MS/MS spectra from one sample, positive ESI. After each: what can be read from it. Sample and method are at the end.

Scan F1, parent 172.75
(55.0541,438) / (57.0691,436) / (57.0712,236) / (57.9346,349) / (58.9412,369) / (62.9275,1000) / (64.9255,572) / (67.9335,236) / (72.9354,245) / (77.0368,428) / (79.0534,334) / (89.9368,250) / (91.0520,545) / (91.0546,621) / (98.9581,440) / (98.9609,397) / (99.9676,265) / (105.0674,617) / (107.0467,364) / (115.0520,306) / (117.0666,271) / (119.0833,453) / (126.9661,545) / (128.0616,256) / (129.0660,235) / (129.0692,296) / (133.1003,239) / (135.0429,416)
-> No annotation. It comes off at 30.4 min.

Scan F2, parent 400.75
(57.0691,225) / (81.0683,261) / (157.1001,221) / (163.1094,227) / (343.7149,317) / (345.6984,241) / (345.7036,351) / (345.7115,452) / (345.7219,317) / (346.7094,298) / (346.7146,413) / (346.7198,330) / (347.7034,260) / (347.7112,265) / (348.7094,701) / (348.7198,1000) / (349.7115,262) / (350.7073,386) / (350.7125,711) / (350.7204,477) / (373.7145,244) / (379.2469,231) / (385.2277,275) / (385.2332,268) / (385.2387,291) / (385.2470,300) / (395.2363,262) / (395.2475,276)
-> Reads as inorganic or metal-containing ion. A better scan would help confirm this. (p = 0.78). It comes off at 30.4 min.

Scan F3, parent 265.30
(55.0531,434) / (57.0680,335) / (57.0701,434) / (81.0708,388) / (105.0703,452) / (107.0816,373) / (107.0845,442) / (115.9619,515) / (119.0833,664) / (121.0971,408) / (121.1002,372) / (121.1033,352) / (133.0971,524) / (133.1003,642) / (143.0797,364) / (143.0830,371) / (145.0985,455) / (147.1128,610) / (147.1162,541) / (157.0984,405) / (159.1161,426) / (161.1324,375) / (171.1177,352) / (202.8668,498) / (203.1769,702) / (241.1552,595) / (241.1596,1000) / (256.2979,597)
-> Fragments with one fitting formula: 57.0701 C4H9+. It comes off at 30.4 min.

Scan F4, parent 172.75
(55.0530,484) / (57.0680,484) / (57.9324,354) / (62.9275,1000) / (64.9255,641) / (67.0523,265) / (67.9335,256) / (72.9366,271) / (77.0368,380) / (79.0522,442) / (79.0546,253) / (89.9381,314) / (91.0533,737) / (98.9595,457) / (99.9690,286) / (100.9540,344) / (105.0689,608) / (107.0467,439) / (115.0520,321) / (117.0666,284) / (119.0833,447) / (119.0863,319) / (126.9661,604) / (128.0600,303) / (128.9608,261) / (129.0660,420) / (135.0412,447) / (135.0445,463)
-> No confident match or formula. It comes off at 30.3 min.

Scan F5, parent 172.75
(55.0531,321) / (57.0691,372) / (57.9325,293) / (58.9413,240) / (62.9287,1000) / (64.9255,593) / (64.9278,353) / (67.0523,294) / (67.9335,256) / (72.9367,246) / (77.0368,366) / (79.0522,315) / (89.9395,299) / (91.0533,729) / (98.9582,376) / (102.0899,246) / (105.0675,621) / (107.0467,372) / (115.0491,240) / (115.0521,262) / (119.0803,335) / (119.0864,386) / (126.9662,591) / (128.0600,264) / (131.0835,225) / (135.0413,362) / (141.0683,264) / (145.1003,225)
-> Not annotated. It comes off at 30.4 min.

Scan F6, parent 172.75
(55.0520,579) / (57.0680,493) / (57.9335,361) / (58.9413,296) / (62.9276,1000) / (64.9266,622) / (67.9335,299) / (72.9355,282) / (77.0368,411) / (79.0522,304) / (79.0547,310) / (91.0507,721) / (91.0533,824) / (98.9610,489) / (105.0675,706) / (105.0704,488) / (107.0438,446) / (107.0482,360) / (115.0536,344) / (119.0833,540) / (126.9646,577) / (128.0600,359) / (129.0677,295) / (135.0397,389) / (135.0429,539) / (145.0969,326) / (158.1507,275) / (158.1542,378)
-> No annotation. It comes off at 30.4 min.

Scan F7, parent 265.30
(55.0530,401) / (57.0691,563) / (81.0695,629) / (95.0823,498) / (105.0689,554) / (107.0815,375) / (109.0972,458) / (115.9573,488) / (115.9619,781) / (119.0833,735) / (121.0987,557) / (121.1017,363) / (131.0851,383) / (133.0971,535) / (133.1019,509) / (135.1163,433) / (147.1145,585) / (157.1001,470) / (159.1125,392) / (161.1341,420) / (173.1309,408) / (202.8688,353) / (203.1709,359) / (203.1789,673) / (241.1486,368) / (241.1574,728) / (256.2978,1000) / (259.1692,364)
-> Unknown. It comes off at 30.3 min.

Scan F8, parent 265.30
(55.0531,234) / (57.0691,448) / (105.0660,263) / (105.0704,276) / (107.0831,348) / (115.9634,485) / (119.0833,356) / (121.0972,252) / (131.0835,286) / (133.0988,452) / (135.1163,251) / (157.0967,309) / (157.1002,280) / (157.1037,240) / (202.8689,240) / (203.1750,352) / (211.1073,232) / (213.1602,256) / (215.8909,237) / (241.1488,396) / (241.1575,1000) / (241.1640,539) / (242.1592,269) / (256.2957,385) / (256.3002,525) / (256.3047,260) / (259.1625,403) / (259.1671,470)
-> No confident match or formula. It comes off at 30.3 min.

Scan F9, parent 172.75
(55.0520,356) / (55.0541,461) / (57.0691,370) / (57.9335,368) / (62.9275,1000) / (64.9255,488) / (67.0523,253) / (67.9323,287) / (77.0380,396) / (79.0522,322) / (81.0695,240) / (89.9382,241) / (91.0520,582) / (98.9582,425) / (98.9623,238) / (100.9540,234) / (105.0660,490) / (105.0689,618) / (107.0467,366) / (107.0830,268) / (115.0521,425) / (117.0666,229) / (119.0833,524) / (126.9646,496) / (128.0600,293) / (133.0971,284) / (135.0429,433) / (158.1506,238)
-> Unassigned. It comes off at 30.4 min.

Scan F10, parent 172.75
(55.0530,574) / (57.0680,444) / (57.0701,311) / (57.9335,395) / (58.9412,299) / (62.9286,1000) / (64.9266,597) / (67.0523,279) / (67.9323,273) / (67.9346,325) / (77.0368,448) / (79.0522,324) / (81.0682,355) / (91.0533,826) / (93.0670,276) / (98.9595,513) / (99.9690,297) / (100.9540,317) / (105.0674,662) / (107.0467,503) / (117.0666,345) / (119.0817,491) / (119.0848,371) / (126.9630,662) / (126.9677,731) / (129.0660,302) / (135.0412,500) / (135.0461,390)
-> No confident match or formula. It comes off at 30.3 min.

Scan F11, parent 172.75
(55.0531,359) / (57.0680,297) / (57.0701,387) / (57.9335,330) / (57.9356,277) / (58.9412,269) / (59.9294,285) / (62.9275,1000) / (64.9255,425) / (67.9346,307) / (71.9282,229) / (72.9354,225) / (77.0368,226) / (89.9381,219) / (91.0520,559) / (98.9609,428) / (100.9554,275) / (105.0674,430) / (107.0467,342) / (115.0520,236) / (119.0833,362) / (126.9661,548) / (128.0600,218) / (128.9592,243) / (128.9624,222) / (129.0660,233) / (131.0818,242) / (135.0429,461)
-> Unassigned. It comes off at 30.4 min.

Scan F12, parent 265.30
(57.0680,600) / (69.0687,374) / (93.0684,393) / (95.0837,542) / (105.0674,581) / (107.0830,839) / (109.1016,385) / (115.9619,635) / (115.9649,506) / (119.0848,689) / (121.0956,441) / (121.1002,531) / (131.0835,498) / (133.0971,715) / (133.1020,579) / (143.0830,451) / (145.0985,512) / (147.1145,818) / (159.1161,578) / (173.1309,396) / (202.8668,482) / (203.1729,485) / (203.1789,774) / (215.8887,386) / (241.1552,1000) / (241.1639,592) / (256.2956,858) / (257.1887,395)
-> Unassigned. It comes off at 30.4 min.

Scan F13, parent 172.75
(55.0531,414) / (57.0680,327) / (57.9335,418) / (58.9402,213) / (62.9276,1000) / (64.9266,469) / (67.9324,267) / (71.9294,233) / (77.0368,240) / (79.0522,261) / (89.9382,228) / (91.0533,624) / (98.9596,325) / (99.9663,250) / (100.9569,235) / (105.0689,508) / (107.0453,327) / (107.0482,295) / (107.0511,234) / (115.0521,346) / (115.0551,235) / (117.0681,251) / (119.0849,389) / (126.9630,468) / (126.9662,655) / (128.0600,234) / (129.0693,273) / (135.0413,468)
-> No annotation. It comes off at 30.3 min.

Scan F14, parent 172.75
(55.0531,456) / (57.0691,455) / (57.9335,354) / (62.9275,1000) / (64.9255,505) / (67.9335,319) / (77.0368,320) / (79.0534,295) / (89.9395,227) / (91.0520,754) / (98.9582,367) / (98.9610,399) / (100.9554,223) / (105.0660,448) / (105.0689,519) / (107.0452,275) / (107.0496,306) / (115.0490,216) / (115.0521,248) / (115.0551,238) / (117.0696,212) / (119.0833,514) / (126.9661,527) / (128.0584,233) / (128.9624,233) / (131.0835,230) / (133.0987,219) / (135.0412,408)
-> No confident match or formula. It comes off at 30.4 min.

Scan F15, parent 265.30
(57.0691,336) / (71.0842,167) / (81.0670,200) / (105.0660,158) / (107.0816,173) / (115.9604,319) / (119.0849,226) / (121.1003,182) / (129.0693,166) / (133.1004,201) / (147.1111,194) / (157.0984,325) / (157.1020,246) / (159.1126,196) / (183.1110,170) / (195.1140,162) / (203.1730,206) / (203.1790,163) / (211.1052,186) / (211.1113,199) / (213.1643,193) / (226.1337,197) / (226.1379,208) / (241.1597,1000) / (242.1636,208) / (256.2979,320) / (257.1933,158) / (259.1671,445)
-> No confident match or formula. It comes off at 30.3 min.

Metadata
Study organism: Water
Run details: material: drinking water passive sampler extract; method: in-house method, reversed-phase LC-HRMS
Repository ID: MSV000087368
